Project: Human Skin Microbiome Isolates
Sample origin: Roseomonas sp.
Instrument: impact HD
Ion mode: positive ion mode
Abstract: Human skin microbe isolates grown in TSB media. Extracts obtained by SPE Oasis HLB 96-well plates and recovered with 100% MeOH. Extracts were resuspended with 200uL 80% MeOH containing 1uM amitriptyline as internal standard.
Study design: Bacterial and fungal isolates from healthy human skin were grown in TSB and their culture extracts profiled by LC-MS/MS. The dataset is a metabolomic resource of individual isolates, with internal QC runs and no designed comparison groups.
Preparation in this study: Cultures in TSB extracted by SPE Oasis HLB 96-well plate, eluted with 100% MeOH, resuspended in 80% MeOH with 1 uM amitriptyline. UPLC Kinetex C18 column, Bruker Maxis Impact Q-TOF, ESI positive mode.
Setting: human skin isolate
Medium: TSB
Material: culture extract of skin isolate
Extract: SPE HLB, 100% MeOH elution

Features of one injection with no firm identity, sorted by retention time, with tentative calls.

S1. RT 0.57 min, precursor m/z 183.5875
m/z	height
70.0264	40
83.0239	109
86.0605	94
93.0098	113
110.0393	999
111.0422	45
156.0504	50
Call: Formula: undetermined. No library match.

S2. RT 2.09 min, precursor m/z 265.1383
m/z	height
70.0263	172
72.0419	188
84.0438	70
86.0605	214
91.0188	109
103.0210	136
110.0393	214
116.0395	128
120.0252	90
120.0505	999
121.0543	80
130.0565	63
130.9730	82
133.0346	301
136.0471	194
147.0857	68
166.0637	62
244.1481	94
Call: Low-mass fragments fit 86.0605 C4H8NO+. Formula: undetermined. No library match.

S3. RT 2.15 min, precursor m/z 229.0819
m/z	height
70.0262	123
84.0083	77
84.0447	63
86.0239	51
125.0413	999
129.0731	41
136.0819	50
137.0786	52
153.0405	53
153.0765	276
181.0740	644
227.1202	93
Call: Low-mass fragments fit 86.0239 C3H4NO2+, 84.0447 C4H6NO+, 84.0083 C3H2NO2+. Formula: undetermined. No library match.

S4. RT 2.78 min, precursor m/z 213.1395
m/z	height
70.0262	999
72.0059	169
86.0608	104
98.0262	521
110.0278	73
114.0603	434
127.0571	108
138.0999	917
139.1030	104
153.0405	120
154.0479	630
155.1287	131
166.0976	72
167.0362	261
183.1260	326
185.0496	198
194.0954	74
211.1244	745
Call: Formula: undetermined. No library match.

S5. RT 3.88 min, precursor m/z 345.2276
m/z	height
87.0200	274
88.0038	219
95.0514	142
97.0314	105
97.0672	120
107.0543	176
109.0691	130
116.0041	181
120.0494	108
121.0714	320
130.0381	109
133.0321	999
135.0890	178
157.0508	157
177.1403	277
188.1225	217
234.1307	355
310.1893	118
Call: Mass differences fit H2O + NH3 to 310.1893. Low-mass fragments fit 157.0508 C8H5N4+. Formula: undetermined. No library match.

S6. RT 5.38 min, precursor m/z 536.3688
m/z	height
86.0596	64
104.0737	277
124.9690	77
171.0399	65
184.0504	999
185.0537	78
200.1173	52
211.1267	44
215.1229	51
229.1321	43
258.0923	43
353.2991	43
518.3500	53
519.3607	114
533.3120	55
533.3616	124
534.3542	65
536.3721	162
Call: Low-mass fragments fit 171.0399 C6H7N2O4+, 86.0596 C4H8NO+. Formula: undetermined. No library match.

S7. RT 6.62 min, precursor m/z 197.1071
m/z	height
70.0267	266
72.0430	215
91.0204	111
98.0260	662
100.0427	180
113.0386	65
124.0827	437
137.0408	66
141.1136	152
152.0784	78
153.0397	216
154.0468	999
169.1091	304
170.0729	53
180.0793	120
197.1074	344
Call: Mass differences fit NH3 to 180.0793. Low-mass fragments fit 113.0386 C9H5+. Formula: undetermined. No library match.

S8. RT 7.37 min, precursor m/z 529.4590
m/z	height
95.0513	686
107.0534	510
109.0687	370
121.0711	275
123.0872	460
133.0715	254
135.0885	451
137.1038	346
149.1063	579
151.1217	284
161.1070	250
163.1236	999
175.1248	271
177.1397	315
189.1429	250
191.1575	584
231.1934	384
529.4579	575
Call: Low-mass fragments fit 163.1236 C10H15N2+, 161.1070 C10H13N2+. Formula: undetermined. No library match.

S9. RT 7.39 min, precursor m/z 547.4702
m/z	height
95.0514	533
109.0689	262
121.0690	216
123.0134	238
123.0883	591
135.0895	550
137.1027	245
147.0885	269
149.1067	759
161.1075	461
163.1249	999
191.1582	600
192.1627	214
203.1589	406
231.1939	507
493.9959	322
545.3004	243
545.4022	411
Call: Low-mass fragments fit 161.1075 C10H13N2+. Formula: undetermined. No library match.
